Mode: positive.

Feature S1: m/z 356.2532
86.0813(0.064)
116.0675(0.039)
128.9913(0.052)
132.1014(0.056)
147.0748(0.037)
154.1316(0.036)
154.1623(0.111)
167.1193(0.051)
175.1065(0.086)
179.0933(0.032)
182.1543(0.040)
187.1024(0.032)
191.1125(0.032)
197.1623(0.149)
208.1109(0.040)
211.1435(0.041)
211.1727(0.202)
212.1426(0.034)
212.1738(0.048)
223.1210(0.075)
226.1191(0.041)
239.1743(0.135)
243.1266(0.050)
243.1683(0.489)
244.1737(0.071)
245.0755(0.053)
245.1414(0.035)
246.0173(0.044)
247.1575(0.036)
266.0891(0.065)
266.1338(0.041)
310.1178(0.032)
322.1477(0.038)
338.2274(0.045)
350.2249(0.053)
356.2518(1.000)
C18H34N3O4+; most likely C18H33N3O4 as [M+H]+. No structure assigned. Likely class: Carboxylic acids and derivatives. A better scan would help confirm this. Confidence 0.75. RT = 195 s.
Peaks: 128.9913 C3HN2O4+; 132.1014 C6H14NO2+; 147.0748 C5H11N2O3+; 167.1193 C9H15N2O+; 175.1065 C7H15N2O3+; 182.1543 C11H20NO+; 197.1623 C11H21N2O+; 211.1435 C11H19N2O2+; 212.1426 C15H18N+; 226.1191 C10H16N3O3+; 239.1743 C13H23N2O2+; 243.1683 C12H23N2O3+; 356.2518 C18H34N3O4+ precursor

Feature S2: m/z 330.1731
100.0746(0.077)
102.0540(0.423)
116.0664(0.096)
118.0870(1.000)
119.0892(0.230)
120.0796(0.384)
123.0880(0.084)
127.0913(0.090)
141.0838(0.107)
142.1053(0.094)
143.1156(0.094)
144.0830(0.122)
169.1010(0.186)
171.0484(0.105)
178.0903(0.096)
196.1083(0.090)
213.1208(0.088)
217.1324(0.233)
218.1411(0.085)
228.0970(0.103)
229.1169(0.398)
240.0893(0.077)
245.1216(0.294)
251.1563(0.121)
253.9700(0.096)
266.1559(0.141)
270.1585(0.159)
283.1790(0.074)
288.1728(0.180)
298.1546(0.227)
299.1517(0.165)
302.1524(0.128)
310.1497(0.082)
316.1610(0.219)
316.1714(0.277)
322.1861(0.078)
Losses from the precursor: CH2O2 + H2O to 266.1559. Low-mass fragments fit 118.0870 C5H12NO2+, 102.0540 C4H8NO2+. No formula scored well. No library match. RT = 180 s

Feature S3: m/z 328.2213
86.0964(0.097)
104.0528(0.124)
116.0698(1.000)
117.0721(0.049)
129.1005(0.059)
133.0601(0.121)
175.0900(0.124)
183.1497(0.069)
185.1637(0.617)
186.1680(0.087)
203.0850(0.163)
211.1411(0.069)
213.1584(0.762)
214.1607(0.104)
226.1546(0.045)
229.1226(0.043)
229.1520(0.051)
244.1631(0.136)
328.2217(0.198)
[M+H]+ of C16H29N3O4; a weak lead is Ile-Val-Pro, CCC(C)C(N)C(=O)NC(C(=O)N1CCCC1C(=O)O)C(C)C or something close to it. Confidence 0.51. RT = 122 s.
Peaks: 86.0964 C5H12N+; 116.0698 C5H10NO2+; 129.1005 C6H13N2O+; 133.0601 C4H9N2O3+; 183.1497 C10H19N2O+; 185.1637 C10H21N2O+; 213.1584 C11H21N2O2+; 226.1546 C11H20N3O2+; 229.1520 C11H21N2O3+ (C5H9NO lost); 244.1631 C11H22N3O3+ (C5H8O lost); 328.2217 C16H30N3O4+ precursor
Candidates for C16H29N3O4 [M+H]+, with the chance of each: Ile-Val-Pro, CCC(C)C(N)C(=O)NC(C(=O)N1CCCC1C(=O)O)C(C)C, p=0.07; Val-Leu-Pro, CC(C)CC(NC(=O)C(N)C(C)C)C(=O)N1CCCC1C(=O)O, p=0.06; Leu-Val-Pro, CC(C)CC(N)C(=O)NC(C(=O)N1CCCC1C(=O)O)C(C)C, p=0.06; Val-Ile-Pro, CCC(C)C(NC(=O)C(N)C(C)C)C(=O)N1CCCC1C(=O)O, p=0.06; something else, p=0.75

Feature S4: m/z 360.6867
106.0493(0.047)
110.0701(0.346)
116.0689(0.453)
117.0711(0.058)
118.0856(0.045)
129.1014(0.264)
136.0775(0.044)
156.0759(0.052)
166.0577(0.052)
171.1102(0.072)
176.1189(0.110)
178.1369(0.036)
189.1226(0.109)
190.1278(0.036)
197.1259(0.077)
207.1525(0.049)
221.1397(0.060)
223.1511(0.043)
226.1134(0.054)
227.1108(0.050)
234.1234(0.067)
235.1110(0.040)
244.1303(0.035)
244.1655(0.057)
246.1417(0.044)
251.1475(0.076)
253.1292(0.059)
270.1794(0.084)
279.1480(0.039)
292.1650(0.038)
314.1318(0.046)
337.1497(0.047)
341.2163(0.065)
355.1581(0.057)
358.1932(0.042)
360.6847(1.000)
Low-mass fragments fit 118.0856 C5H12NO2+, 116.0689 C5H10NO2+, 106.0493 C3H8NO3+. No formula scored well. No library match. RT = 117 s

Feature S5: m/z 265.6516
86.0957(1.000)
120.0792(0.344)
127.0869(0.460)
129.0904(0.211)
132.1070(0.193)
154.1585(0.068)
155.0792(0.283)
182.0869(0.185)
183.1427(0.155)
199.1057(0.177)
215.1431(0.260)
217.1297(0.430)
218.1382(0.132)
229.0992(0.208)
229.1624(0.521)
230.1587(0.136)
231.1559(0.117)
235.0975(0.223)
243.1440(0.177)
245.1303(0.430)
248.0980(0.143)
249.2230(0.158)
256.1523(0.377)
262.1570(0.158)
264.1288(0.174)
No formula scored well. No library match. RT = 190 s

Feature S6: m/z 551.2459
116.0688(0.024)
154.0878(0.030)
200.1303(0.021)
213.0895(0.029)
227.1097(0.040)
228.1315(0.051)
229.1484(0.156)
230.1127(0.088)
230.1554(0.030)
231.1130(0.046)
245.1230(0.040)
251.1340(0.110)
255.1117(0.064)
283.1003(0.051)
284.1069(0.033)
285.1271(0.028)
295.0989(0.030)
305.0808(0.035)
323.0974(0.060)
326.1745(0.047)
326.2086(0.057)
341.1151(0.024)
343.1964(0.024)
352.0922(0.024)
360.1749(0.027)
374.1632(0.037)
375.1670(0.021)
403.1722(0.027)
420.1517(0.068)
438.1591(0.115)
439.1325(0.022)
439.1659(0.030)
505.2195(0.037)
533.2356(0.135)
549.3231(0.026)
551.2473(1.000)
Losses from the precursor: H2O to 533.2356. Low-mass fragments fit 154.0878 C8H12NO2+, 116.0688 C5H10NO2+. No formula scored well. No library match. RT = 233 s

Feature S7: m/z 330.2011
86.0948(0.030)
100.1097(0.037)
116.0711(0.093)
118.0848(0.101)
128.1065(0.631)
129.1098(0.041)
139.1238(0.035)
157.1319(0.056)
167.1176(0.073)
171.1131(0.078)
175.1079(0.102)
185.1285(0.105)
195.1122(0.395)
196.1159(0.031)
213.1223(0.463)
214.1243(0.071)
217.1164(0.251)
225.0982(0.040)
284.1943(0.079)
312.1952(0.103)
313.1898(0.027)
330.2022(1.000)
Ion formula probably C15H28N3O5+. Confidence 0.77. RT = 159 s.
Peaks: 86.0948 C5H12N+; 116.0711 C5H10NO2+; 118.0848 C5H12NO2+; 128.1065 C7H14NO+; 139.1238 C8H15N2+; 157.1319 C8H17N2O+; 167.1176 C9H15N2O+; 171.1131 C8H15N2O2+; 175.1079 C7H15N2O3+; 185.1285 C9H17N2O2+; 195.1122 C10H15N2O2+; 213.1223 C10H17N2O3+; 217.1164 C9H17N2O4+; 284.1943 C14H26N3O3+ (CH2O2 lost); 330.2022 C15H28N3O5+ precursor

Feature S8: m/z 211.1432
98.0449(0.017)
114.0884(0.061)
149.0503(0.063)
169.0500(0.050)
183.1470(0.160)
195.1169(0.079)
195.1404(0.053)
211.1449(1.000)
[M+H]+ of C11H18N2O2; a weak lead is Cyclo(proline-leucine), CC(C)CC1NC(=O)C2CCCN2C1=O or something close to it. RT = 227 s

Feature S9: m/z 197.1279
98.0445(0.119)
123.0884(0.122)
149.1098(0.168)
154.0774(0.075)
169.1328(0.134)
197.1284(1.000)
Ion formula probably C10H17N2O2+. A better scan would help confirm this. RT = 227 s

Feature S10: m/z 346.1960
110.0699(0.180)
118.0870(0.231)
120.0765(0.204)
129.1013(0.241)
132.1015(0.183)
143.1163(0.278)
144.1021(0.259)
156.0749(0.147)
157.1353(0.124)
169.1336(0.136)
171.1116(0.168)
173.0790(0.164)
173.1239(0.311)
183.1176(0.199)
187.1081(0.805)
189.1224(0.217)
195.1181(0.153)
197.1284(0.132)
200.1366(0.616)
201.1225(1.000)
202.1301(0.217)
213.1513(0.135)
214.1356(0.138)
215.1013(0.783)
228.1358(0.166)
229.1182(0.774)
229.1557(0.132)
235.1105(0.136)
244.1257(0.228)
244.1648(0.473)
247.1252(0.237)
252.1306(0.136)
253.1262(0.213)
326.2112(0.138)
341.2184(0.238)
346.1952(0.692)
Ion formula probably C15H28N3O6+. A better scan would help confirm this. Confidence 0.82. RT = 137 s.
Peaks: 110.0699 C5H8N3+; 118.0870 C5H12NO2+; 120.0765 C3H10N3O2+; 129.1013 C6H13N2O+; 132.1015 C6H14NO2+; 143.1163 C7H15N2O+; 144.1021 C7H14NO2+; 156.0749 C6H10N3O2+; 169.1336 C9H17N2O+; 171.1116 C8H15N2O2+; 183.1176 C14H15+; 187.1081 C8H15N2O3+; 189.1224 C8H17N2O3+; 197.1284 C10H17N2O2+; 201.1225 C9H17N2O3+; 214.1356 C13H16N3+; 215.1013 C9H15N2O4+; 228.1358 C10H18N3O3+; 229.1182 C10H17N2O4+; 229.1557 C11H21N2O3+; 244.1648 C11H22N3O3+; 346.1952 C15H28N3O6+ precursor
Candidates for C15H27N3O6 [M+H]+, with the chance of each: Leu-Asp-Val, CC(C)CC(N)C(=O)NC(CC(=O)O)C(=O)NC(C(=O)O)C(C)C, p=0.14; Val-Asp-Leu, CC(C)CC(NC(=O)C(CC(=O)O)NC(=O)C(N)C(C)C)C(=O)O, p=0.09; Val-Asp-Ile, CCC(C)C(NC(=O)C(CC(=O)O)NC(=O)C(N)C(C)C)C(=O)O, p=0.06; something else, p=0.71

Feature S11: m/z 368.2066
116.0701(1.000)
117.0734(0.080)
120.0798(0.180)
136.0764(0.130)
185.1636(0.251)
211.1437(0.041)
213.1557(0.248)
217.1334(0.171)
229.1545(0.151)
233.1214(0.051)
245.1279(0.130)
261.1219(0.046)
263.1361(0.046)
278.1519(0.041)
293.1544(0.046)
Low-mass fragments fit 116.0701 C5H10NO2+. No formula scored well. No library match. RT = 206 s

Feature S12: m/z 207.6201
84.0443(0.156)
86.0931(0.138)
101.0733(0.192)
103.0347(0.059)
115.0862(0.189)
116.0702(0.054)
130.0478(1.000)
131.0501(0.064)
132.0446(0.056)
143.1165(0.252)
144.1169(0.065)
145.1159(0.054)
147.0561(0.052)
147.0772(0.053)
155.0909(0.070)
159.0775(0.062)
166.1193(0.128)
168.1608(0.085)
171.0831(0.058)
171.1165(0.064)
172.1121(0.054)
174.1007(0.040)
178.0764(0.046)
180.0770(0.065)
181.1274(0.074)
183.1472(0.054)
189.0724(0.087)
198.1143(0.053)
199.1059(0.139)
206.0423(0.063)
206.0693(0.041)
No formula scored well. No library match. RT = 106 s

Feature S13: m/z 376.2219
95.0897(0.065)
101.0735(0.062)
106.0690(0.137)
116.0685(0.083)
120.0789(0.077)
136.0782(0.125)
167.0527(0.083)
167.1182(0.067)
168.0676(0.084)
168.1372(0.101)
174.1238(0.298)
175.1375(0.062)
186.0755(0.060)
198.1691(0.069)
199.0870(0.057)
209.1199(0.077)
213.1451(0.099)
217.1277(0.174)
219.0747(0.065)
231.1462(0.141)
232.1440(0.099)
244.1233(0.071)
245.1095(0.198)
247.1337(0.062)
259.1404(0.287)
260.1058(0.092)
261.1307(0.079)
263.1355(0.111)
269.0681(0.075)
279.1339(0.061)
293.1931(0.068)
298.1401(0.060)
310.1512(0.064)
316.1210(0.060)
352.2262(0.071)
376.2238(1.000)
Ion formula probably C20H30N3O4+. A better scan would help confirm this. Confidence 0.86. RT = 227 s.
Peaks: 120.0789 C8H10N+; 167.1182 C9H15N2O+; 168.1372 C10H18NO+; 174.1238 C7H16N3O2+; 186.0755 C8H12NO4+; 199.0870 C12H11N2O+; 219.0747 C11H11N2O3+; 232.1440 C13H18N3O+; 245.1095 C17H13N2+; 247.1337 C15H19O3+; 279.1339 C14H19N2O4+ (C6H11N lost); 298.1401 C18H20NO3+ (C2H10N2O lost); 310.1512 C18H20N3O2+ (C2H10O2 lost); 376.2238 C20H30N3O4+ precursor

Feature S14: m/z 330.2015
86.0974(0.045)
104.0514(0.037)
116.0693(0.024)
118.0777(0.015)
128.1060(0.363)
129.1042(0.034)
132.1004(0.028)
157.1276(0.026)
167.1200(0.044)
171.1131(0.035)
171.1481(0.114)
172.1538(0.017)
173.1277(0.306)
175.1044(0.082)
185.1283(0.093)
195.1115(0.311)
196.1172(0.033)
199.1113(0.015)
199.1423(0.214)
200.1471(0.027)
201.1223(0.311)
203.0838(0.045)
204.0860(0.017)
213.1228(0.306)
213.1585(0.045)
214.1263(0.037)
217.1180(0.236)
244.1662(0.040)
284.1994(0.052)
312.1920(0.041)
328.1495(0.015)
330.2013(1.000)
Ion formula probably C15H28N3O5+. Confidence 0.62. RT = 145 s.
Peaks: 86.0974 C5H12N+; 116.0693 C5H10NO2+; 128.1060 C7H14NO+; 132.1004 C6H14NO2+; 171.1131 C8H15N2O2+; 171.1481 C9H19N2O+; 173.1277 C8H17N2O2+; 185.1283 C9H17N2O2+; 195.1115 C10H15N2O2+; 199.1113 C14H15O+; 199.1423 C10H19N2O2+; 201.1223 C9H17N2O3+; 213.1228 C10H17N2O3+; 213.1585 C11H21N2O2+; 217.1180 C9H17N2O4+; 244.1662 C11H22N3O3+ (C4H6O2 lost); 284.1994 C14H26N3O3+ (CH2O2 lost); 312.1920 C15H26N3O4+ (H2O lost); 330.2013 C15H28N3O5+ precursor

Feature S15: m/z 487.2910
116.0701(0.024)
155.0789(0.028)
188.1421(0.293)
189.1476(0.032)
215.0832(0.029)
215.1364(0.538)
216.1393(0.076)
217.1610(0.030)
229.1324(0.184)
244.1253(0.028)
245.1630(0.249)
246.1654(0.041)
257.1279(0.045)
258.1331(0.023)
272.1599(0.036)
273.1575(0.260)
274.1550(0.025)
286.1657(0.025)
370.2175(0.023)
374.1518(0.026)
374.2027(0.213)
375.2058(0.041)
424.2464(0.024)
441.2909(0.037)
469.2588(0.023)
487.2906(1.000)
C26H39N4O5+; most likely C26H38N4O5 as [M+H]+. No structure assigned. Confidence 0.74. RT = 224 s.
Peaks: 116.0701 C5H10NO2+; 188.1421 C13H18N+; 215.1364 C10H19N2O3+; 229.1324 C14H17N2O+; 257.1279 C15H17N2O2+; 258.1331 C12H20NO5+; 272.1599 C12H22N3O4+; 274.1550 C15H20N3O2+; 286.1657 C14H24NO5+; 374.2027 C20H28N3O4+; 487.2906 C26H39N4O5+ precursor

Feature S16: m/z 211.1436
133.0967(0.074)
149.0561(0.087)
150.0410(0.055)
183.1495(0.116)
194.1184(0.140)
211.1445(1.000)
C11H19N2O2+; most likely C11H18N2O2 as [M+H]+. No structure assigned. Confidence 0.74. RT = 237 s.
Peaks: 133.0967 C5H13N2O2+ (C6H6 lost); 183.1495 C10H19N2O+ (CO lost); 194.1184 C11H16NO2+ (NH3 lost); 211.1445 C11H19N2O2+ precursor

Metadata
Species: Staphylococcus epidermidis
MS platform: maXis
Preparation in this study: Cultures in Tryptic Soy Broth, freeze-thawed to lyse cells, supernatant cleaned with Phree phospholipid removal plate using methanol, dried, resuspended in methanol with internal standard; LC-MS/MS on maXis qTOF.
This injection: material: bacterial culture supernatant extract; medium: Tryptic Soy Broth; setting: healthy human skin isolate; extract: methanol
Dataset: Staphylococcus healthy skin isolates
